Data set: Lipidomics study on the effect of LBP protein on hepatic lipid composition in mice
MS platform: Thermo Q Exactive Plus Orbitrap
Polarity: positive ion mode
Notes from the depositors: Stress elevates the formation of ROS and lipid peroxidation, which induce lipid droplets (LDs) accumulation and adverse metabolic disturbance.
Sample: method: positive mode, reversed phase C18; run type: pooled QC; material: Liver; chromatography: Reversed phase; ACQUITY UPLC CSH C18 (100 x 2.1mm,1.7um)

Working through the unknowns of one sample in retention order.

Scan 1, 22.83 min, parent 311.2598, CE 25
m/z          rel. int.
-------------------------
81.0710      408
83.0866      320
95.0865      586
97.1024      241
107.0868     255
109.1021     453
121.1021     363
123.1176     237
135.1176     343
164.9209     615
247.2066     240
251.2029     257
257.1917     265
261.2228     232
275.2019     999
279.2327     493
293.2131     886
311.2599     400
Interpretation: Best ion formula, uncertain: C19H35O3+. This spectrum alone may not be enough to confirm it. The spectrum may be mixed.
Fragment ions: 311.2599: precursor; 261.2228: C18H29O+ (CH6O2 lost); 251.2029: C16H27O2+ (C3H8O lost); 135.1176: C10H15+ (C9H20O3 lost); 123.1176: C9H15+ (C10H20O3 lost); 121.1021: C9H13+ (C10H22O3 lost); 109.1021: C8H13+; 107.0868: C8H11+; 97.1024: C7H13+; 95.0865: C7H11+; 83.0866: C6H11+; 81.0710: C6H9+

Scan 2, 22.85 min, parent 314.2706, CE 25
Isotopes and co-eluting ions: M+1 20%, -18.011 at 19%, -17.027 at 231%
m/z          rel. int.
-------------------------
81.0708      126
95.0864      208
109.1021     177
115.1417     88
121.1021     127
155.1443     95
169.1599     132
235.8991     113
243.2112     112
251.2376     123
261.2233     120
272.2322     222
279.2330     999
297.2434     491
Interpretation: By mass alone: 169.1599 C11H21O+, 155.1443 C10H19O+, 109.1021 C8H13+, 95.0864 C7H11+, 81.0708 C6H9+.

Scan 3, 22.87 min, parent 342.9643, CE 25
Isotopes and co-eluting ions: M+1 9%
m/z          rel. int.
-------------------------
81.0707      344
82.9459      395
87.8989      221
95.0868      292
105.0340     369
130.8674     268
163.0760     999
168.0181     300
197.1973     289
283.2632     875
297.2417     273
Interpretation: By mass alone: 95.0868 C7H11+, 81.0707 C6H9+.

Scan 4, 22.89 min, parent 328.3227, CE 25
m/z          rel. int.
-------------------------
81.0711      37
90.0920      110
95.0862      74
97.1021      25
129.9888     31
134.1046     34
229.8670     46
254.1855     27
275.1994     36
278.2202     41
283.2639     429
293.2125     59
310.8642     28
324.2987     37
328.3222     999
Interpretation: Best ion formula, uncertain: C20H42NO2+. This spectrum alone may not be enough to confirm it. The spectrum may be mixed.

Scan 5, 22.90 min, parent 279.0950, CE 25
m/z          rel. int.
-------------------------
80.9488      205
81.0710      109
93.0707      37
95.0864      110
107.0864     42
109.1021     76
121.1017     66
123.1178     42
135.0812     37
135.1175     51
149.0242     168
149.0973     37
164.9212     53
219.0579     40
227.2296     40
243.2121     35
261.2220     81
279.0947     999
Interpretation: By mass alone: 95.0864 C7H11+, 93.0707 C7H9+, 81.0710 C6H9+. The spectrum may be mixed.

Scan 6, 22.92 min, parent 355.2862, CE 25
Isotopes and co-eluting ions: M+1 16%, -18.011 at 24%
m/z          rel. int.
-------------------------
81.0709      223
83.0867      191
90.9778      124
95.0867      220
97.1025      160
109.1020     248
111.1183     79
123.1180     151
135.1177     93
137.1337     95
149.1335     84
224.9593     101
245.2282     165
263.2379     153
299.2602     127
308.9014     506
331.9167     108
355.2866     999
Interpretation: Composition C21H39O4+; not identified further. Possibly formed in the source.
Fragment ions: 355.2866: precursor; 299.2602: C18H35O3+ (C3H4O lost); 245.2282: C18H29+ (C3H10O4 lost); 149.1335: C11H17+; 137.1337: C10H17+; 135.1177: C10H15+; 123.1180: C9H15+; 111.1183: C8H15+; 109.1020: C8H13+; 97.1025: C7H13+; 95.0867: C7H11+; 83.0867: C6H11+; 81.0709: C6H9+

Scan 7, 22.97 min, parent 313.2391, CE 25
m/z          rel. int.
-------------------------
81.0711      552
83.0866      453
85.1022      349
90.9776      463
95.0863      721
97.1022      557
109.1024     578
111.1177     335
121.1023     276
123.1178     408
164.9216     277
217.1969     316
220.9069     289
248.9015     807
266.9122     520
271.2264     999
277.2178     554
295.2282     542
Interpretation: Composition C18H33O4+; not identified further. A better scan would help confirm this. The spectrum may be mixed.
Fragment ions: 295.2282: C18H31O3+ (H2O lost); 277.2178: C18H29O2+ (2 H2O lost); 217.1969: C16H25+ (C2H8O4 lost); 123.1178: C9H15+ (C9H18O4 lost); 121.1023: C9H13+ (C9H20O4 lost); 111.1177: C8H15+; 109.1024: C8H13+; 97.1022: C7H13+; 95.0863: C7H11+; 85.1022: C6H13+; 83.0866: C6H11+; 81.0711: C6H9+

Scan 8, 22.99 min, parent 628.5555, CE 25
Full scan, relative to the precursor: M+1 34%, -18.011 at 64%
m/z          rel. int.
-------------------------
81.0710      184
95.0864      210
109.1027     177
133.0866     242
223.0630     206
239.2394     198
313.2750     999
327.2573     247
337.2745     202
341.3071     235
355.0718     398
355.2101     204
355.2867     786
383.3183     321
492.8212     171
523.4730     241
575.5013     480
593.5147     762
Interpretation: Best ion formula, uncertain: C37H74NO6+.

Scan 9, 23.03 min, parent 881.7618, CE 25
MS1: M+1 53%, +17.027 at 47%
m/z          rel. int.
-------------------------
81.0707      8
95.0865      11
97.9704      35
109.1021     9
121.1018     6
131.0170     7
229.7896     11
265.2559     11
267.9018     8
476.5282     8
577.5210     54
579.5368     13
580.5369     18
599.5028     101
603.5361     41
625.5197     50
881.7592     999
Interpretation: Composition C55H102NaO6+; not identified further. Likely class: Glycerolipids.
Fragment ions: 881.7592: precursor; 625.5197: C39H70NaO4+; 603.5361: C37H72NaO4+; 579.5368: C35H72NaO4+; 577.5210: C35H70NaO4+; 265.2559: C18H33O+; 121.1018: C9H13+; 109.1021: C8H13+; 95.0865: C7H11+; 81.0707: C6H9+

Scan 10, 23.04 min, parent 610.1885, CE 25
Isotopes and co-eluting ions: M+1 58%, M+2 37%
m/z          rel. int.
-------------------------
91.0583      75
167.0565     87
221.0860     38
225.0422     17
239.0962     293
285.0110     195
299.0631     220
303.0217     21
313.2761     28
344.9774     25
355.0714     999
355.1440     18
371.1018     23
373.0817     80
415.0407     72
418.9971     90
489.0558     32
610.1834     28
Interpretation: Likely siloxane background ion.

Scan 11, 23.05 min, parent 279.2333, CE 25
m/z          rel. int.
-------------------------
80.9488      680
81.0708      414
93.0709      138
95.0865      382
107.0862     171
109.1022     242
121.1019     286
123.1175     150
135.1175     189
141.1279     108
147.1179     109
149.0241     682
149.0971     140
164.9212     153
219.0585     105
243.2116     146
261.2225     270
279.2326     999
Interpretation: Composition C18H31O2+; not identified further. Likely class: Fatty Acyls. The spectrum may be mixed.
Fragment ions: 279.2326: precursor; 261.2225: C18H29O+ (H2O lost); 149.0971: C10H13O+ (C8H18O lost); 147.1179: C11H15+ (C7H16O2 lost); 141.1279: C9H17O+ (C9H14O lost); 135.1175: C10H15+ (C8H16O2 lost); 123.1175: C9H15+ (C9H16O2 lost); 121.1019: C9H13+ (C9H18O2 lost); 109.1022: C8H13+ (C10H18O2 lost); 107.0862: C8H11+ (C10H20O2 lost); 95.0865: C7H11+ (C11H20O2 lost); 93.0709: C7H9+ (C11H22O2 lost); 81.0708: C6H9+ (C12H22O2 lost)

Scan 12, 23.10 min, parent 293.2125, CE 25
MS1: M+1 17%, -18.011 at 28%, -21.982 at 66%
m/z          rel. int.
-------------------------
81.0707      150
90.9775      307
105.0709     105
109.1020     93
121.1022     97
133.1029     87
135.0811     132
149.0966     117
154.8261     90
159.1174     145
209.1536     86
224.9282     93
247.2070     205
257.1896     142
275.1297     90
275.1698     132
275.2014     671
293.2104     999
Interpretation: Losses from the precursor: CH2O2 to 247.2070. By mass alone: 133.1029 C10H13+, 121.1022 C9H13+, 109.1020 C8H13+, 105.0709 C8H9+, 81.0707 C6H9+.

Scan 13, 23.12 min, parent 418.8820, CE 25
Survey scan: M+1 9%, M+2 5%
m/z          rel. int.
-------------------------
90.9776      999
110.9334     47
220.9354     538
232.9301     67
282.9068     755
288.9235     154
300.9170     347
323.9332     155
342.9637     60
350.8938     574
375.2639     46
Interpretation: Likely inorganic or metal-containing ion.

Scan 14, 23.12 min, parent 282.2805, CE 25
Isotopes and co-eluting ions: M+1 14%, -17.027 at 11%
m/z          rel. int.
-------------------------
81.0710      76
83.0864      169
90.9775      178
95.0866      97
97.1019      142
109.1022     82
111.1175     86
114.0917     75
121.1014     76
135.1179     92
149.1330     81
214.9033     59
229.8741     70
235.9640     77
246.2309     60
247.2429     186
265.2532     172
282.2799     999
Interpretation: Composition C18H36NO+; not identified further.
Fragment ions: 282.2799: precursor; 149.1330: C11H17+ (C7H19NO lost); 135.1179: C10H15+ (C8H21NO lost); 121.1014: C9H13+ (C9H23NO lost); 114.0917: C6H12NO+ (C12H24 lost); 111.1175: C8H15+ (C10H21NO lost); 109.1022: C8H13+ (C10H23NO lost); 97.1019: C7H13+ (C11H23NO lost); 95.0866: C7H11+ (C11H25NO lost); 83.0864: C6H11+ (C12H25NO lost); 81.0710: C6H9+

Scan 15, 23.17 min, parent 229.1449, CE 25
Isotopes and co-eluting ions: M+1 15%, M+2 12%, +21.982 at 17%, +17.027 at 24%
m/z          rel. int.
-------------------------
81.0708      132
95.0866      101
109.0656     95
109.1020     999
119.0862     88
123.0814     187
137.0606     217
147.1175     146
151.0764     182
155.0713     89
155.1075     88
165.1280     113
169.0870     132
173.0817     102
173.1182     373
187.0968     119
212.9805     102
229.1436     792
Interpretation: Ranked ion formulas (unconfirmed): C12H21O4+ (74% of fragment height). Top candidate: [M+H]+ of C12H20O4. Assuming C12H21O4+: peaks explained: 173.1182 C9H17O3+, 173.0817 C8H13O4+, 169.0870 C9H13O3+, 165.1280 C11H17O+, 155.1075 C9H15O2+, 155.0713 C8H11O3+, 151.0764 C9H11O2+, 147.1175 C11H15+, 123.0814 C8H11O+, 119.0862 C9H11+, 109.1020 C8H13+, 109.0656 C7H9O+, 95.0866 C7H11+, 81.0708 C6H9+. Losses from the precursor: C4H8 to 173.0817, CH2O2 + H2O to 165.1280.
